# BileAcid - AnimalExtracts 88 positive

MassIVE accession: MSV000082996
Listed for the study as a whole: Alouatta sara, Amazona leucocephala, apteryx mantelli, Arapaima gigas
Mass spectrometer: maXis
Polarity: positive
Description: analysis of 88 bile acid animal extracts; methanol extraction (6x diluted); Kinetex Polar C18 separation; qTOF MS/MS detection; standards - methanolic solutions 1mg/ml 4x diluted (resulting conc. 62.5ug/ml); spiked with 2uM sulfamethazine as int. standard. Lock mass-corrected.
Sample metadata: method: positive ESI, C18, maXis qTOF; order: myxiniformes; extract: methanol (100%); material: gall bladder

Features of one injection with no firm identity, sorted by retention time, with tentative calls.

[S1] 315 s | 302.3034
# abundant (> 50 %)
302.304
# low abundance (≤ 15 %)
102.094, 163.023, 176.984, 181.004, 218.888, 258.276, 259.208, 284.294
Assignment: Best ion formula, uncertain: C18H40NO2+. This scan alone may not settle the call.

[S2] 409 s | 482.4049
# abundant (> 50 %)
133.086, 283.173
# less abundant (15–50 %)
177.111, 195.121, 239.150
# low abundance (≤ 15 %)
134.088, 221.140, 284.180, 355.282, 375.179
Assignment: Best ion formula, uncertain: C25H56NO7+. This spectrum alone may not be enough to confirm it. Estimated probability 0.69.
Fragment ions: 283.173 = C12H27O7+; 239.150 = C10H23O6+
Possible structures for C25H52O7 [M+NH4]+ (probability): 0.14 CCCCCCCCCCCCCOCCOCCOCCOCCOCCOCCO; 0.06 CCCCCCCCCCCC(C)OCCOCCOCCOCCOCCOCCO (in silico); 0.80 something else

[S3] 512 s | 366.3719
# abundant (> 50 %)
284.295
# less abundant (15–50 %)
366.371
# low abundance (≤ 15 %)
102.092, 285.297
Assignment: [M+H]+ of C24H47NO; probably N-cyclohexyloctadecanamide, CCCCCCCCCCCCCCCCCC(=O)NC1CCCCC1 or a near isomer. Class: Fatty Acyls. Estimated probability 0.77.
Fragment ions: 366.371 = C24H48NO+ precursor; 284.295 = C18H38NO+ (loss of C6H10); 102.092 = C5H12NO+
Possible structures for C24H47NO [M+H]+ (probability): 0.77 N-cyclohexyloctadecanamide, CCCCCCCCCCCCCCCCCC(=O)NC1CCCCC1; 0.23 something else
